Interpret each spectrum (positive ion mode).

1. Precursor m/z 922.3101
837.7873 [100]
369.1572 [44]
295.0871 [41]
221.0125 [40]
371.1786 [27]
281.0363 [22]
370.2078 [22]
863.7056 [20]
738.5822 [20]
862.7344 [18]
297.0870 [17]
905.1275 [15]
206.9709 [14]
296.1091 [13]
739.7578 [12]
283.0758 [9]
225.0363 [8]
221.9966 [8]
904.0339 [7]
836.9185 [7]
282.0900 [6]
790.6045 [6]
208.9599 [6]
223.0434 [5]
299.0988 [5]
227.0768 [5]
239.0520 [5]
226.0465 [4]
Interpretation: Likely siloxane background ion. A better scan would help confirm this. tR 67.5 min.

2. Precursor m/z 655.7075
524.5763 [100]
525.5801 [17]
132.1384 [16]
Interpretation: Likely inorganic or metal-containing ion. tR 67.6 min.

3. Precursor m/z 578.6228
578.6241 [100] "precursor"
326.3423 [17] "C21H44NO+"
270.2796 [7] "C17H36NO+"
327.3455 [3]
340.3578 [2] "C22H46NO+"
284.2954 [2] "C18H38NO+"
312.3264 [2] "C20H42NO+"
256.2641 [2] "C16H34NO+"
271.2831 [1]
298.3107 [1] "C19H40NO+"
Interpretation: Tentatively N-octadecylhenicosanamide, CCCCCCCCCCCCCCCCCCCCC(=O)NCCCCCCCCCCCCCCCCCC or a related isomer (C39H79NO, [M+H]+). Likely class: Fatty Acyls. tR 67.7 min.
Structure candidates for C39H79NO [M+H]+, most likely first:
- N-octadecylhenicosanamide, CCCCCCCCCCCCCCCCCCCCC(=O)NCCCCCCCCCCCCCCCCCC 0.24
- CCCCCCCCCCCCCCCCCCCCCC(=O)NCCCCCCCCCCCCCCCCC (in silico) 0.03
- CCCCCCCCCCCCCCCCCCCCCCNC(=O)CCCCCCCCCCCCCCCC (in silico) 0.03
- other 0.70

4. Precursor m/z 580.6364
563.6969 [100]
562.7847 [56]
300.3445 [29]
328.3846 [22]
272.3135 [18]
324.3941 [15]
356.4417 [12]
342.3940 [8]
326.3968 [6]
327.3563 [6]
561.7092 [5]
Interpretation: Tentative composition C39H82NO+. A better scan would help confirm this. tR 67.9 min.

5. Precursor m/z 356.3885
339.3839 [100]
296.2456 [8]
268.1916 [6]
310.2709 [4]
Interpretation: Tentative composition C23H50NO+. A better scan would help confirm this. tR 68.0 min.

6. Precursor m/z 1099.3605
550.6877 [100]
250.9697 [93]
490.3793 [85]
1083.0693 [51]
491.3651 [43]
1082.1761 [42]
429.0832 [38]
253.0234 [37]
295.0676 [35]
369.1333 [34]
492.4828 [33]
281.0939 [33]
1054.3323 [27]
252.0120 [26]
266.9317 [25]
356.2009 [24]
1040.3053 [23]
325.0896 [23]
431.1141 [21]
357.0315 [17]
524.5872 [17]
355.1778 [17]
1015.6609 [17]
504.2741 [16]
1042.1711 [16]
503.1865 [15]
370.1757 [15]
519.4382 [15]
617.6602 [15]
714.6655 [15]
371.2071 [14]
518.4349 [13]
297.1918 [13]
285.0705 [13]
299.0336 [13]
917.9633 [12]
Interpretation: Likely siloxane background ion. A better scan would help confirm this. tR 68.0 min.

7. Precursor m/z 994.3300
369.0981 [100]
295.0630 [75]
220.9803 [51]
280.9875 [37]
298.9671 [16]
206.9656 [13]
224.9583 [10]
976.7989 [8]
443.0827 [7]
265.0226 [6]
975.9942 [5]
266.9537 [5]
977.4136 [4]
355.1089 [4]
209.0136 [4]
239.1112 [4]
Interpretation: Likely siloxane background ion. A better scan would help confirm this. tR 68.2 min.

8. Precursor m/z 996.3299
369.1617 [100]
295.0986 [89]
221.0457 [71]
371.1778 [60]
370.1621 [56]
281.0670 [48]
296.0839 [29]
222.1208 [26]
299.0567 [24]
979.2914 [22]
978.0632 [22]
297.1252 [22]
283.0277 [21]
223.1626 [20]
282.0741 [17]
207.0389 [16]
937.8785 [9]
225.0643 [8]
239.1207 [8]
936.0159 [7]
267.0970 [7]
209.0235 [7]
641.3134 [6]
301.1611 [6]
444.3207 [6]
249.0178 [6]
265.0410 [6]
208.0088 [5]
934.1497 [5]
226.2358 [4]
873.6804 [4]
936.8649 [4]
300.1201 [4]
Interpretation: Likely siloxane background ion. A better scan would help confirm this. tR 68.3 min.

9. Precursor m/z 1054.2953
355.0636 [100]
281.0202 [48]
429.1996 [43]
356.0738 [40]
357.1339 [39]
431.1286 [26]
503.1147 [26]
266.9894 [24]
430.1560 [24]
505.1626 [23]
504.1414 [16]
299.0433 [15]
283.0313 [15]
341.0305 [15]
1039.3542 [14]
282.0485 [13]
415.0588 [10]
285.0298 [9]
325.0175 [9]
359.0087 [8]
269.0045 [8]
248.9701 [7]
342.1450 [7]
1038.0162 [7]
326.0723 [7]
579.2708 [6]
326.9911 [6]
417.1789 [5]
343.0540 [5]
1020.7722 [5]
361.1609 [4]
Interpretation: Likely siloxane background ion. A better scan would help confirm this. tR 68.3 min.

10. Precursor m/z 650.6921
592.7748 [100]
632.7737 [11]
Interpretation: Likely inorganic or metal-containing ion. tR 68.5 min.

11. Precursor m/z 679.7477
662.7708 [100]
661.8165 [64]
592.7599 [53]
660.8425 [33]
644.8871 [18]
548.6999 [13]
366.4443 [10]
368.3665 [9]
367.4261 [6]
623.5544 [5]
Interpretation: Likely inorganic or metal-containing ion. tR 68.5 min.

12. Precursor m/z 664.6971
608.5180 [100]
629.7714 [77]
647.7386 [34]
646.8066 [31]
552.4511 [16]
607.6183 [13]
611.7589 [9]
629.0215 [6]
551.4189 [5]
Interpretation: Tentative composition C44H90NO2+. A better scan would help confirm this. Much of the strong signal is not assigned to this ion. tR 68.5 min.

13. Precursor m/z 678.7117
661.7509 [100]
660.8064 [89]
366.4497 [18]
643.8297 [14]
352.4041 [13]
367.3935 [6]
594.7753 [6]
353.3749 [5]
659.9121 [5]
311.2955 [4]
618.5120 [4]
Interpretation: Likely inorganic or metal-containing ion. A better scan would help confirm this. tR 68.6 min.

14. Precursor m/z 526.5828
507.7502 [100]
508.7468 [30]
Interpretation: Likely inorganic or metal-containing ion. A better scan would help confirm this. tR 68.6 min.

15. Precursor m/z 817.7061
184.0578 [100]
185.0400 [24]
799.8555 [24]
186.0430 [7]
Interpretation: Tentative composition C47H96N2O6P+. What was isolated is the M+2 isotope of that ion. tR 68.9 min.

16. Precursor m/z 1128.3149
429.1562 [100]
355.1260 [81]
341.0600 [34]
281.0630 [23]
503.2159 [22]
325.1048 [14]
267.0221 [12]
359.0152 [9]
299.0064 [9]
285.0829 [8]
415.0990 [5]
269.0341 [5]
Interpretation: Likely siloxane background ion. A better scan would help confirm this. tR 69.0 min.

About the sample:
Sample origin: Homo sapiens
Acquired on: LTQ Orbitrap Velos
Material: primary lung fibroblasts
Method: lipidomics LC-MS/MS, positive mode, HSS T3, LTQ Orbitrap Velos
Time: 48 h
Treatment: mock infection (no virus)
Data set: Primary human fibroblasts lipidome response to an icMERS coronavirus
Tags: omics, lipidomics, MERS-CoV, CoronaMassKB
